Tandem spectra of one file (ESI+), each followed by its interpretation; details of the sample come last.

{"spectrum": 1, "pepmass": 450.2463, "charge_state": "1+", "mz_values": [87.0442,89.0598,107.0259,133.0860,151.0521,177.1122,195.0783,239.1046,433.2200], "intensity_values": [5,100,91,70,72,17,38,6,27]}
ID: Likely OCCOCCOCCOCCOCCOCCOCCOCCOCCCl (C18H37ClO9, [M+NH4]+). Class: Organooxygen compounds. Estimated probability 0.77. Eluted at 306 s.
Candidates for C18H37ClO9 [M+NH4]+, with the chance of each: 0.77 OCCOCCOCCOCCOCCOCCOCCOCCOCCCl; 0.23 none of these
Annotated peaks: 87.0442 C4H7O2+; 89.0598 C4H9O2+ (*CCOCCO); 107.0259 C4H8ClO+ (*CCOCCCl); 151.0521 C6H12ClO2+ (*CCOCCOCCCl); 177.1122 C8H17O4+ (*CCOCCOCCOCCO); 195.0783 C8H16ClO3+ (*CCOCCOCCOCCCl); 239.1046 C10H20ClO4+ (*CCOCCOCCOCCOCCCl); 433.2200 C18H38ClO9+ (loss of NH3)

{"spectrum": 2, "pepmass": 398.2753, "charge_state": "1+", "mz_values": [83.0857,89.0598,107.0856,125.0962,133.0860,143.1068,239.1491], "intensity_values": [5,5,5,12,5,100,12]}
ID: Ion formula probably C18H40NO8+. Estimated probability 0.81. Eluted at 314 s.
Annotated peaks: 83.0857 C6H11+; 89.0598 C4H9O2+; 107.0856 C8H11+; 125.0962 C8H13O+; 143.1068 C8H15O2+; 239.1491 C10H23O6+ (loss of C8H17NO2)

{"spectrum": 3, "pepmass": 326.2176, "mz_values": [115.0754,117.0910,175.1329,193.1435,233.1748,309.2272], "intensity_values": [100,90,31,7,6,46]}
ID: Ion C14H32NO7+, likely [M+NH4]+ of C14H28O7; structure open. Estimated probability 0.87. Eluted at 318 s.
Annotated peaks: 115.0754 C6H11O2+; 117.0910 C6H13O2+; 175.1329 C9H19O3+ (loss of C5H13NO4); 193.1435 C9H21O4+ (loss of C5H11NO3); 233.1748 C12H25O4+ (loss of C2H7NO3)

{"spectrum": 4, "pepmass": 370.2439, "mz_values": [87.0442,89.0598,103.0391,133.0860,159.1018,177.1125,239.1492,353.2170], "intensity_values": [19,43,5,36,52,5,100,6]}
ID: Ion formula probably C16H36NO8+. This spectrum alone may not be enough to confirm it. Estimated probability 0.70. Eluted at 322 s.
Annotated peaks: 87.0442 C4H7O2+; 89.0598 C4H9O2+; 103.0391 C4H7O3+; 159.1018 C8H15O3+; 177.1125 C8H17O4+ (loss of C8H19NO4); 239.1492 C10H23O6+ (loss of C6H13NO2); 353.2170 C16H33O8+ (loss of NH3)

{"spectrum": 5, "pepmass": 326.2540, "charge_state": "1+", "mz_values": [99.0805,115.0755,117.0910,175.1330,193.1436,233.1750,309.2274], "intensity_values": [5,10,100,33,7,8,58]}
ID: [M+NH4]+ of C15H32O6; a weak lead is PPG (5), CC(O)COC(C)COC(C)COC(C)COC(C)CO or something close to it. Class: Organooxygen compounds. Estimated probability 0.57. Eluted at 322 s.
Candidates for C15H32O6 [M+NH4]+, with the chance of each: 0.33 PPG (5), CC(O)COC(C)COC(C)COC(C)COC(C)CO; 0.22 OCCCOCCCOCCCOCCCOCCCO; 0.06 CC(O)COCC(C)OCC(C)OCC(C)OCC(C)O (in silico); 0.04 CC(O)COC(C)COCC(C)OCC(C)OCC(C)O; 0.03 CC(O)COCC(C)OC(C)COCC(C)OC(C)CO; 0.32 none of these
Annotated peaks: 99.0805 C6H11O+; 115.0755 C6H11O2+; 117.0910 C6H13O2+; 175.1330 C9H19O3+ (loss of C6H17NO3); 193.1436 C9H21O4+ (loss of C6H15NO2); 233.1750 C12H25O4+ (loss of C3H11NO2); 309.2274 C15H33O6+ (loss of NH3)

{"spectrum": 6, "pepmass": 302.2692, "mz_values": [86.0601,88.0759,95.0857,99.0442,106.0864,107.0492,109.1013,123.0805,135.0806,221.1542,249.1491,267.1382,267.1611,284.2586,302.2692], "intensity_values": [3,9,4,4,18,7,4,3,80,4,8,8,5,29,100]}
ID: Ion formula probably C17H36NO3+. This spectrum alone may not be enough to confirm it. Estimated probability 0.63. Eluted at 332 s.
Annotated peaks: 86.0601 C4H8NO+; 88.0759 C4H10NO+; 95.0857 C7H11+; 99.0442 C5H7O2+; 106.0864 C4H12NO2+ (loss of C13H24O); 107.0492 C7H7O+ (loss of C10H29NO2); 109.1013 C8H13+ (loss of C9H23NO3); 123.0805 C8H11O+ (loss of C9H25NO2); 135.0806 C9H11O+ (loss of C8H25NO2); 284.2586 C17H34NO2+ (loss of H2O); 302.2692 C17H36NO3+ precursor

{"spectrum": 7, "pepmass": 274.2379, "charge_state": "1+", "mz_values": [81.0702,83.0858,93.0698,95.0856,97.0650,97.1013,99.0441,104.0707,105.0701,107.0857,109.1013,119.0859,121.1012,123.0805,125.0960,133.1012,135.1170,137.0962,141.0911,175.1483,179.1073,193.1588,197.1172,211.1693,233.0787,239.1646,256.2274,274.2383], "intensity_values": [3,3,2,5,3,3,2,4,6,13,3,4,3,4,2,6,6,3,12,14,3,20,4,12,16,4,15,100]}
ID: Ion formula probably C15H32NO3+. Estimated probability 0.57. Eluted at 335 s.
Annotated peaks: 81.0702 C6H9+ (loss of C9H23NO3); 83.0858 C6H11+ (loss of C9H21NO3); 93.0698 C7H9+ (loss of C8H23NO3); 95.0856 C7H11+ (loss of C8H21NO3); 97.0650 C6H9O+ (loss of C9H23NO2); 97.1013 C7H13+ (loss of C8H19NO3); 99.0441 C5H7O2+ (loss of C10H25NO); 104.0707 C4H10NO2+ (loss of C11H22O); 105.0701 C8H9+ (loss of C7H23NO3); 107.0857 C8H11+ (loss of C7H21NO3); 109.1013 C8H13+ (loss of C7H19NO3); 119.0859 C9H11+ (loss of C6H21NO3); 121.1012 C9H13+ (loss of C6H19NO3); 123.0805 C8H11O+ (loss of C7H21NO2); 125.0960 C8H13O+ (loss of C7H19NO2); 135.1170 C10H15+ (loss of C5H17NO3); 137.0962 C9H13O+ (loss of C6H19NO2); 141.0911 C8H13O2+ (loss of C7H19NO); 175.1483 C13H19+ (loss of C2H13NO3); 193.1588 C13H21O+ (loss of C2H11NO2); 211.1693 C13H23O2+ (loss of C2H9NO); 256.2274 C15H30NO2+ (loss of H2O); 274.2383 C15H32NO3+ precursor

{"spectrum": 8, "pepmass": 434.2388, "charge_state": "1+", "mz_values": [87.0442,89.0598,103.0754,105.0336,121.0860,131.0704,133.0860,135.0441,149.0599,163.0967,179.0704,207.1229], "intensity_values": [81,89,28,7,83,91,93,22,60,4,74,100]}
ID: Ion formula probably C20H36NO9+. Estimated probability 0.63. Eluted at 398 s.
Annotated peaks: 87.0442 C4H7O2+; 89.0598 C4H9O2+; 103.0754 C5H11O2+; 105.0336 C7H5O+; 121.0860 C5H13O3+; 131.0704 C6H11O3+; 135.0441 C8H7O2+; 149.0599 C9H9O2+; 163.0967 C7H15O4+; 179.0704 C10H11O3+; 207.1229 C9H19O5+

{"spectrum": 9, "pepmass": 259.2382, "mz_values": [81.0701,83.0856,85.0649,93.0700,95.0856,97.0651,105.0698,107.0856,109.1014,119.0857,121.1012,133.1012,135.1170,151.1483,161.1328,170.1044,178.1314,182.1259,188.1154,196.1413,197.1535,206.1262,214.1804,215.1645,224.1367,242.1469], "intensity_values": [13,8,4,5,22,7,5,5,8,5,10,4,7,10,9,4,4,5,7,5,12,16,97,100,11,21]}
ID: Losses from the precursor: C2H7N to 214.1804. Small ions: 151.1483 C11H19+, 109.1014 C8H13+, 95.0856 C7H11+, 83.0856 C6H11+, 81.0701 C6H9+. Eluted at 399 s.

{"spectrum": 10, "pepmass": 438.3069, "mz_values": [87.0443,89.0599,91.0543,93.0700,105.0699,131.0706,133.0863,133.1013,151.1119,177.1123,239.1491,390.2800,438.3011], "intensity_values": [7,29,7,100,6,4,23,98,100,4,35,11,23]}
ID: Ranked ion formulas (unconfirmed): C21H44NO8+ (score 0.65, explains 91%). The first would be C21H40O8 as [M+NH4]+. If C21H44NO8+: peaks explained: 239.1491 C10H23O6+, 177.1123 C8H17O4+, 151.1119 C10H15O+, 131.0706 C6H11O3+, 105.0699 C8H9+, 93.0700 C7H9+, 91.0543 C7H7+, 89.0599 C4H9O2+, 87.0443 C4H7O2+. Eluted at 405 s.

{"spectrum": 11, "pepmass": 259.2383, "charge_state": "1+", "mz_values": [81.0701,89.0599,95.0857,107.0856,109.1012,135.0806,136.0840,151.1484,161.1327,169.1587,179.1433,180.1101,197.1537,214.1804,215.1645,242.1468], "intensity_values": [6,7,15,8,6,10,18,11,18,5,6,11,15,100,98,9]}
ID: Losses from the precursor: C2H7N to 214.1804. Small ions: 151.1484 C11H19+, 109.1012 C8H13+, 95.0857 C7H11+, 89.0599 C4H9O2+, 81.0701 C6H9+. Eluted at 406 s.

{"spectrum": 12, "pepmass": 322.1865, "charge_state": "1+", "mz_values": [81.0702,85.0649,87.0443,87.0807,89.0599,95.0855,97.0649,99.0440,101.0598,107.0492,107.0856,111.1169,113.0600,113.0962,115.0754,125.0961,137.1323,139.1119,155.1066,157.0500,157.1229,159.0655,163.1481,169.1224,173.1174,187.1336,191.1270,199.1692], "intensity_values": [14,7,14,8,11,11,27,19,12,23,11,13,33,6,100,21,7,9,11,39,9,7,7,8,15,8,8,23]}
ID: Ion C14H28NO7+, likely [M+NH4]+ of C14H24O7; structure open. A better scan would help confirm this. Estimated probability 0.83. Eluted at 411 s.
Annotated peaks: 81.0702 C6H9+; 85.0649 C5H9O+; 87.0443 C4H7O2+; 87.0807 C5H11O+; 89.0599 C4H9O2+; 95.0855 C7H11+; 97.0649 C6H9O+; 99.0440 C5H7O2+; 101.0598 C5H9O2+; 107.0492 C7H7O+; 107.0856 C8H11+; 111.1169 C8H15+; 113.0600 C6H9O2+; 113.0962 C7H13O+; 115.0754 C6H11O2+; 125.0961 C8H13O+ (loss of C6H15NO6); 137.1323 C10H17+ (loss of C4H11NO7); 139.1119 C9H15O+ (loss of C5H13NO6); 155.1066 C9H15O2+ (loss of C5H13NO5); 157.0500 C7H9O4+ (loss of C7H19NO3); 157.1229 C9H17O2+ (loss of C5H11NO5); 159.0655 C7H11O4+ (loss of C7H17NO3); 163.1481 C12H19+ (loss of C2H9NO7); 169.1224 C10H17O2+ (loss of C4H11NO5); 173.1174 C9H17O3+ (loss of C5H11NO4); 187.1336 C10H19O3+ (loss of C4H9NO4); 191.1270 C9H19O4+ (loss of C5H9NO3); 199.1692 C12H23O2+ (loss of C2H5NO5)

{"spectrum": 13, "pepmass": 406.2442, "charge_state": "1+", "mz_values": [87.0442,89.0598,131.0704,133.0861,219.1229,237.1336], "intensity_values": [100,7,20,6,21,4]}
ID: Ion formula probably C19H36NO8+. Estimated probability 0.81. Eluted at 412 s.
Annotated peaks: 87.0442 C4H7O2+; 89.0598 C4H9O2+; 131.0704 C6H11O3+; 219.1229 C10H19O5+ (loss of C9H17NO3); 237.1336 C10H21O6+ (loss of C9H15NO2)

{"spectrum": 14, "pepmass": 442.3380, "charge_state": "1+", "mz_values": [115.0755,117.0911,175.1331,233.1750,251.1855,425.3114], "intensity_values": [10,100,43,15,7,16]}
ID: Likely PPG (7), CC(O)COC(C)COC(C)COC(C)COC(C)COC(C)COC(C)CO (C21H44O8, [M+NH4]+). Class: Organooxygen compounds. Estimated probability 0.76. Eluted at 414 s.
Candidates for C21H44O8 [M+NH4]+, with the chance of each: 0.76 PPG (7), CC(O)COC(C)COC(C)COC(C)COC(C)COC(C)COC(C)CO; 0.04 CC(O)COCC(C)OCC(C)OCC(C)OCC(C)OCC(C)OCC(C)O; 0.20 none of these
Annotated peaks: 115.0755 C6H11O2+; 117.0911 C6H13O2+; 175.1331 C9H19O3+; 233.1750 C12H25O4+; 251.1855 C12H27O5+ (loss of C9H21NO3); 425.3114 C21H45O8+ (loss of NH3)

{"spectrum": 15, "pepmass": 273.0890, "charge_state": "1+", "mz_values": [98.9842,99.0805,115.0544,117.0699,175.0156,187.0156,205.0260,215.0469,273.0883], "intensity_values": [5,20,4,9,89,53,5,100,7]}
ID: Ion formula probably C12H18O5P+. Estimated probability 0.78. Eluted at 416 s.
Annotated peaks: 98.9842 H4O4P+ (loss of C12H14O); 99.0805 C6H11O+ (loss of C6H7O4P); 115.0544 C9H7+ (loss of C3H11O5P); 117.0699 C9H9+ (loss of C3H9O5P); 175.0156 C6H8O4P+ (loss of C6H10O); 187.0156 C7H8O4P+ (loss of C5H10O); 205.0260 C7H10O5P+ (loss of C5H8); 215.0469 C9H12O4P+ (loss of C3H6O); 273.0883 C12H18O5P+ precursor

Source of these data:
Source given for the study: Ocean Environmental Samples
Instrument: Q Exactive
Study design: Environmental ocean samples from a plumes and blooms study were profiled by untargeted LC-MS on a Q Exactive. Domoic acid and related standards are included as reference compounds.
Sample metadata: method: Q Exactive LC-MS
Data set: 220420 PlumesBlooms EnvMetabOrbi
